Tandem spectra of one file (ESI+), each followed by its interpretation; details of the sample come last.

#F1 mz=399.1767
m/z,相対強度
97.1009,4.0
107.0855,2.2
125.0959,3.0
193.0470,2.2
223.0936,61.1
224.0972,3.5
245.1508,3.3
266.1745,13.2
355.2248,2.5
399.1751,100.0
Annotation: Tentative composition C21H28NaO6+. Elutes at 4.6 min.
Assigned peaks: 399.1751: C21H28NaO6+ (precursor) | 245.1508: C14H22NaO2+ | 223.0936: C10H16NaO4+ | 125.0959: C8H13O+ | 97.1009: C7H13+

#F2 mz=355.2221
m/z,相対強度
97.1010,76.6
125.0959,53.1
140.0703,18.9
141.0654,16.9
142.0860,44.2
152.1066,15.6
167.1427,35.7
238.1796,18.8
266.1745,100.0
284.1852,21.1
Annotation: Likely formula C18H30N2O5 ([M+H]+, ion C18H31N2O5+). Elutes at 4.6 min.
Assigned peaks: 284.1852: C15H26NO4+ | 266.1745: C15H24NO3+ | 238.1796: C14H24NO2+ | 167.1427: C11H19O+ | 152.1066: C9H14NO+ | 142.0860: C7H12NO2+ | 141.0654: C6H9N2O2+ | 140.0703: C7H10NO2+ | 125.0959: C8H13O+ | 97.1010: C7H13+
Structure candidates for C18H30N2O5 [M+H]+, most likely first: 0.20 CCC(C)C1OC(=O)C(C)NC(=O)CN(C)C(=O)C(C)(C)C(=O)C1C | 0.80 none of these

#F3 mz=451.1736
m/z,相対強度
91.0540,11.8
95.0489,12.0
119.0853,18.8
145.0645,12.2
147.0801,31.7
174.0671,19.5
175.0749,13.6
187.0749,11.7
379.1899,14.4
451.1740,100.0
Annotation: Tentative composition C26H27O7+. Elutes at 4.7 min.
Assigned peaks: 451.1740: C26H27O7+ (precursor) | 379.1899: C24H27O4+ | 187.0749: C12H11O2+ | 175.0749: C11H11O2+ | 174.0671: C11H10O2+• | 147.0801: C10H11O+ | 145.0645: C10H9O+ | 119.0853: C9H11+ | 95.0489: C6H7O+ | 91.0540: C7H7+

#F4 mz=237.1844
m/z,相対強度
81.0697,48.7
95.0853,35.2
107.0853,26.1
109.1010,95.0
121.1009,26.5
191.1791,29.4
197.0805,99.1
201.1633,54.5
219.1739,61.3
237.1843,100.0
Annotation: The ion is C15H25O2+. Elutes at 4.7 min.
Assigned peaks: 237.1843: C15H25O2+ (precursor) | 219.1739: C15H23O+ | 201.1633: C15H21+ | 191.1791: C14H23+ | 109.1010: C8H13+ | 107.0853: C8H11+ | 95.0853: C7H11+ | 81.0697: C6H9+

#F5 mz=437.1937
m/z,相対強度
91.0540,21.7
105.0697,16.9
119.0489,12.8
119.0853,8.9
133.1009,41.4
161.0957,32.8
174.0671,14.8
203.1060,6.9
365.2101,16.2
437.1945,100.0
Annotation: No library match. Candidate ion formulas, none certain: C18H33N2O8S+ (100% of fragment height); C26H29O6+ (100% of fragment height). Small ions: 133.1009 C10H13+, 119.0853 C9H11+, 105.0697 C8H9+, 91.0540 C7H7+. Commonly read as 91.0540 (benzyl or tropylium), though other structures fit. Elutes at 4.7 min.

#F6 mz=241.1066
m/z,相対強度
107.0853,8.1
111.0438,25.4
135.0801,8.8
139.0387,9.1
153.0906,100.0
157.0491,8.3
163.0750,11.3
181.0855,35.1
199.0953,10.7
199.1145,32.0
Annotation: Likely formula C12H16O5 ([M+H]+, ion C12H17O5+). Elutes at 4.7 min.
Assigned peaks: 199.0953: C10H15O4+ | 181.0855: C10H13O3+ | 163.0750: C10H11O2+ | 157.0491: C7H9O4+ | 153.0906: C9H13O2+ | 139.0387: C7H7O3+ | 135.0801: C9H11O+ | 111.0438: C6H7O2+ | 107.0853: C8H11+

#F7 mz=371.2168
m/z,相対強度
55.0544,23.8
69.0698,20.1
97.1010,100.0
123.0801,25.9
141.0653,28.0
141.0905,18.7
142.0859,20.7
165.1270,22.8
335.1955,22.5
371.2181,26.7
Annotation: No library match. Candidate ion formulas, none certain: C18H31N2O6+ (100% of fragment height). The first would be C18H30N2O6 as [M+H]+. Under C18H31N2O6+: main product ions: 335.1955 C18H27N2O4+, 165.1270 C11H17O+, 142.0859 C7H12NO2+, 141.0905 C8H13O2+, 141.0653 C6H9N2O2+, 123.0801 C8H11O+, 97.1010 C7H13+, 69.0698 C5H9+, 55.0544 C4H7+. Losses from the precursor: 2 H2O to 335.1955. Elutes at 4.7 min.

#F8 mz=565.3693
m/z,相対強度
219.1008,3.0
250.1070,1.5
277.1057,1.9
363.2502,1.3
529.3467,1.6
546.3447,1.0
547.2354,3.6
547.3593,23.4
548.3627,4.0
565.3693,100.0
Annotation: Likely formula C30H54O8 ([M+Na]+, ion C30H54NaO8+). Elutes at 4.7 min.
Assigned peaks: 565.3693: C30H54NaO8+ (precursor) | 547.3593: C30H52NaO7+ | 363.2502: C20H36NaO4+ | 277.1057: C15H17O5+ | 219.1008: C13H15O3+

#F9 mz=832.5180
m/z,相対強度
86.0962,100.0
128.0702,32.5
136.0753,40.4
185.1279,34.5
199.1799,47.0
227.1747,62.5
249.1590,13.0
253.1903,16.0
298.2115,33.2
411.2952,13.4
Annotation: Tentative composition C42H70N7O10+. Elutes at 4.7 min.
Assigned peaks: 298.2115: C15H28N3O3+ | 253.1903: C14H25N2O2+ | 249.1590: C14H21N2O2+ | 227.1747: C12H23N2O2+ | 199.1799: C11H23N2O+ | 185.1279: C9H17N2O2+ | 136.0753: C8H10NO+ | 128.0702: C6H10NO2+ | 86.0962: C5H12N+

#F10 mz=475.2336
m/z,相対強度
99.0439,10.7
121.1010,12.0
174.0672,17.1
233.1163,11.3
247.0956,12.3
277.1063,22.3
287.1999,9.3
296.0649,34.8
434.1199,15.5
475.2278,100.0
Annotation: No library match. No formula scored well. Small ions: 99.0439 C5H7O2+. Elutes at 4.7 min.

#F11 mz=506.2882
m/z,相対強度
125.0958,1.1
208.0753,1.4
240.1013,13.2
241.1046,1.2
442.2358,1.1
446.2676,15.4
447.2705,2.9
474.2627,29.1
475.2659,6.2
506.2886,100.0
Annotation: Tentative composition C31H40NO5+. Elutes at 4.8 min.
Assigned peaks: 506.2886: C31H40NO5+ (precursor) | 474.2627: C30H36NO4+ | 446.2676: C29H36NO3+ | 240.1013: C15H14NO2+ | 208.0753: C14H10NO+
Structure candidates for C31H39NO5 [M+H]+, most likely first: 0.28 Telapristone acetate, COCC(=O)C1(OC(C)=O)CCC2C3CCC4=CC(=O)CCC4=C3C(c3ccc(N(C)C)cc3)CC21C | 0.72 none of these

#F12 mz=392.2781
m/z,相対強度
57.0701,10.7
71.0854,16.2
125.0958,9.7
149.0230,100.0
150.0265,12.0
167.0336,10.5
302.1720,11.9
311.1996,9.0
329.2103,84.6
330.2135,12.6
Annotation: Tentative composition C23H38NO4+. Elutes at 4.8 min.
Assigned peaks: 329.2103: C21H29O3+ | 311.1996: C21H27O2+ | 167.0336: C8H7O4+ | 149.0230: C8H5O3+ | 125.0958: C8H13O+ | 71.0854: C5H11+ | 57.0701: C4H9+

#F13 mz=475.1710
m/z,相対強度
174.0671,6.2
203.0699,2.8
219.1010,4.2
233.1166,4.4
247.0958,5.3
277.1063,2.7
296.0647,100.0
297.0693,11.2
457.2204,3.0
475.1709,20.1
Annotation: Tentative composition C26H28NaO7+. Elutes at 4.8 min.
Assigned peaks: 475.1709: C26H28NaO7+ (precursor) | 296.0647: C15H13NaO5+• | 247.0958: C14H15O4+ | 233.1166: C14H17O3+ | 219.1010: C13H15O3+

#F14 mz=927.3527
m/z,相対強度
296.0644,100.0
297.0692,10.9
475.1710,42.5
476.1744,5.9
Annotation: Tentative composition C52H56NaO14+. Elutes at 4.8 min.
Assigned peaks: 475.1710: C26H28NaO7+ | 296.0644: C15H13NaO5+•

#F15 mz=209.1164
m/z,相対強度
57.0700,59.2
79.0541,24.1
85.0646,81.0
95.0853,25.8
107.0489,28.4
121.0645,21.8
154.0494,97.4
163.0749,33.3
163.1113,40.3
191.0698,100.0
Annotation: The ion is C12H17O3+. Elutes at 4.8 min.
Assigned peaks: 163.1113: C11H15O+ | 163.0749: C10H11O2+ | 121.0645: C8H9O+ | 107.0489: C7H7O+ | 95.0853: C7H11+ | 85.0646: C5H9O+ | 79.0541: C6H7+ | 57.0700: C4H9+

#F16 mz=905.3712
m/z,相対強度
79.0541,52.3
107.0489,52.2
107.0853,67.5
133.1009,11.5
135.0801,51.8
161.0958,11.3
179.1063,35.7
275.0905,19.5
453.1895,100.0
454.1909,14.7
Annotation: Tentative composition C52H57O14+. Another ion of the same compound would help confirm this. Elutes at 4.8 min.
Assigned peaks: 453.1895: C26H29O7+ | 275.0905: C15H15O5+ | 179.1063: C11H15O2+ | 161.0958: C11H13O+ | 135.0801: C9H11O+ | 133.1009: C10H13+ | 107.0853: C8H11+ | 107.0489: C7H7O+ | 79.0541: C6H7+

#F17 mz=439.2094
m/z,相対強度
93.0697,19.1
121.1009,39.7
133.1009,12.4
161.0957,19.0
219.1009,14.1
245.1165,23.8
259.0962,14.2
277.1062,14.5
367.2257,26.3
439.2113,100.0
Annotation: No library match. Candidate ion formulas, none certain: C26H31O6+ (100% of fragment height); C18H35N2O8S+ (100% of fragment height). Under C26H31O6+: main product ions: 367.2257 C24H31O3+, 277.1062 C15H17O5+, 259.0962 C15H15O4+, 245.1165 C15H17O3+, 219.1009 C13H15O3+, 161.0957 C11H13O+, 133.1009 C10H13+, 93.0697 C7H9+. Elutes at 4.8 min.

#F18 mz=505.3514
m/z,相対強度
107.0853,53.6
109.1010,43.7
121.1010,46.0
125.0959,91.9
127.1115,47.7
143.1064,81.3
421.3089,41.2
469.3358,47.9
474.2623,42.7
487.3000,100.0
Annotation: The ion is C30H49O6+. Elutes at 4.9 min.
Assigned peaks: 421.3089: C29H41O2+ | 143.1064: C8H15O2+ | 127.1115: C8H15O+ | 125.0959: C8H13O+ | 109.1010: C8H13+ | 107.0853: C8H11+

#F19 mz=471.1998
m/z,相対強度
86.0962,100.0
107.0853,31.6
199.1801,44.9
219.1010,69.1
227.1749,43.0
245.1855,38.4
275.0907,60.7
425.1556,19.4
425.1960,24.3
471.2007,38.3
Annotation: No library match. No formula scored well. Small ions: 107.0853 C8H11+, 86.0962 C5H12N+. Commonly read as 86.0962 (leucine or isoleucine immonium), though other structures fit. Elutes at 4.9 min.

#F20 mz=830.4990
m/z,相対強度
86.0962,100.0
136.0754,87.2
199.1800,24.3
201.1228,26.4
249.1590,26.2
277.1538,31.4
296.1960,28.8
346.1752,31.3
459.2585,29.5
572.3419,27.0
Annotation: Likely formula C42H67N7O10 ([M+H]+, ion C42H68N7O10+). Elutes at 4.9 min.
Assigned peaks: 346.1752: C18H24N3O4+ | 296.1960: C15H26N3O3+ | 277.1538: C15H21N2O3+ | 249.1590: C14H21N2O2+ | 201.1228: C9H17N2O3+ | 199.1800: C11H23N2O+ | 136.0754: C8H10NO+ | 86.0962: C5H12N+

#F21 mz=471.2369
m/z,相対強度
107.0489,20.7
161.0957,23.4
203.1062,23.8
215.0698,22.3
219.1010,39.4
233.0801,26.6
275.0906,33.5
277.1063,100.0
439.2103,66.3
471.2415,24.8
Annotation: Likely formula C27H34O7 ([M+H]+, ion C27H35O7+). Elutes at 4.9 min.
Assigned peaks: 471.2415: C27H35O7+ (precursor) | 439.2103: C26H31O6+ | 277.1063: C15H17O5+ | 275.0906: C15H15O5+ | 233.0801: C13H13O4+ | 219.1010: C13H15O3+ | 215.0698: C13H11O3+ | 203.1062: C13H15O2+ | 161.0957: C11H13O+ | 107.0489: C7H7O+

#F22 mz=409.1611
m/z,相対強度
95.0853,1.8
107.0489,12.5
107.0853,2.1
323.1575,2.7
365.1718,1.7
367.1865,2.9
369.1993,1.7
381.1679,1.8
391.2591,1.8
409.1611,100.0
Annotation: Tentative composition C22H26NaO6+. Elutes at 4.9 min.
Assigned peaks: 409.1611: C22H26NaO6+ (precursor) | 365.1718: C21H26NaO4+ | 107.0853: C8H11+ | 107.0489: C7H7O+ | 95.0853: C7H11+

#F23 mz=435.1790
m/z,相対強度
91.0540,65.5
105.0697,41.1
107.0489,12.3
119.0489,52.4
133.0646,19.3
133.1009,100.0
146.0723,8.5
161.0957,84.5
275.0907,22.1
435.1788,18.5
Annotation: Tentative composition C26H27O6+. Elutes at 4.9 min.
Assigned peaks: 435.1788: C26H27O6+ (precursor) | 275.0907: C15H15O5+ | 161.0957: C11H13O+ | 133.1009: C10H13+ | 133.0646: C9H9O+ | 119.0489: C8H7O+ | 107.0489: C7H7O+ | 105.0697: C8H9+ | 91.0540: C7H7+

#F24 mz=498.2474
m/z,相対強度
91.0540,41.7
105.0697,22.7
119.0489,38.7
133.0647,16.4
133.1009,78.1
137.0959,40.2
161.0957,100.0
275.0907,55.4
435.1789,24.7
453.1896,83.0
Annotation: Tentative composition C28H36NO7+. Elutes at 4.9 min.
Assigned peaks: 453.1896: C26H29O7+ | 435.1789: C26H27O6+ | 275.0907: C15H15O5+ | 161.0957: C11H13O+ | 137.0959: C9H13O+ | 133.1009: C10H13+ | 133.0647: C9H9O+ | 119.0489: C8H7O+ | 105.0697: C8H9+ | 91.0540: C7H7+

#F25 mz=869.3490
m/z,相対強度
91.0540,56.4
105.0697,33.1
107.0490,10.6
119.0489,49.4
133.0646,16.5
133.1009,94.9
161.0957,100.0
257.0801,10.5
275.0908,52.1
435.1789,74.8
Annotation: Tentative composition C52H53O12+. Elutes at 4.9 min.
Assigned peaks: 435.1789: C26H27O6+ | 275.0908: C15H15O5+ | 257.0801: C15H13O4+ | 161.0957: C11H13O+ | 133.1009: C10H13+ | 133.0646: C9H9O+ | 119.0489: C8H7O+ | 107.0490: C7H7O+ | 105.0697: C8H9+ | 91.0540: C7H7+

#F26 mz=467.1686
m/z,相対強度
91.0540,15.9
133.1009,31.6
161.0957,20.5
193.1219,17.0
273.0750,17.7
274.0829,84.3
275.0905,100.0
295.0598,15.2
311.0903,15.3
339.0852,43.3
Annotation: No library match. Candidate ion formulas, none certain: C26H27O8+ (100% of fragment height). Under C26H27O8+: fragment formulas: 339.0852 C19H15O6+, 311.0903 C18H15O5+, 295.0598 C17H11O5+, 275.0905 C15H15O5+, 273.0750 C15H13O5+, 193.1219 C12H17O2+, 161.0957 C11H13O+, 133.1009 C10H13+, 91.0540 C7H7+. Elutes at 5.0 min.

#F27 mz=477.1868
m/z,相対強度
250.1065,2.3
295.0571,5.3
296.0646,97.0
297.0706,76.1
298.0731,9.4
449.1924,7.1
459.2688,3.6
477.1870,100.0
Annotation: Tentative composition C26H30NaO7+. Another ion of the same compound would help confirm this. Elutes at 5.0 min.
Assigned peaks: 477.1870: C26H30NaO7+ (precursor) | 449.1924: C25H30NaO6+ | 296.0646: C15H13NaO5+• | 295.0571: C15H12NaO5+

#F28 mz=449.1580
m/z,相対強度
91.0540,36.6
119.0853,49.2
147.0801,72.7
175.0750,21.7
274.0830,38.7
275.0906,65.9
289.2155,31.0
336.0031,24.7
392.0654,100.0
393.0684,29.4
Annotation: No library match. No formula scored well. Small ions: 119.0853 C9H11+, 91.0540 C7H7+. Commonly read as 91.0540 (benzyl or tropylium), though other structures fit. Elutes at 5.0 min.

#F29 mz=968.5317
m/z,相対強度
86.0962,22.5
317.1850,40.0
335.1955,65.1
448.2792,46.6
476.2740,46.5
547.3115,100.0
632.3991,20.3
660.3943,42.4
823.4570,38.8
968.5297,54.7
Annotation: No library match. No formula scored well. Small ions: 86.0962 C5H12N+. Commonly read as 86.0962 (leucine or isoleucine immonium), though other structures fit. Elutes at 5.0 min.

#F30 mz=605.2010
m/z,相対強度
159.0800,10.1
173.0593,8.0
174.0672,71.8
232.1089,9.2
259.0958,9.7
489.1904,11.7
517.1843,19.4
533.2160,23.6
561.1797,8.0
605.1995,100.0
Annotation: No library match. Candidate ion formulas, none certain: C33H33O11+ (88% of fragment height). The first would be C33H32O11 as [M+H]+. Under C33H33O11+: assigned ions: 533.2160 C31H33O8+, 517.1843 C30H29O8+, 489.1904 C29H29O7+, 259.0958 C15H15O4+, 173.0593 C11H9O2+, 159.0800 C11H11O+. Elutes at 5.0 min.

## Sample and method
Organism: Alternaria
MS platform: Q Exactive
Preparation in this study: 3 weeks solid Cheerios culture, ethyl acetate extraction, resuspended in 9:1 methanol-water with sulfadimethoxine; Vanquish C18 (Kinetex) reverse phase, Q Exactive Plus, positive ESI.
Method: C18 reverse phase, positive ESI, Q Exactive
Time: 3 weeks
Extract: ethyl acetate
Material: fungal culture extract
Project: Chemical and Genetic Fungal Diversity
Accession: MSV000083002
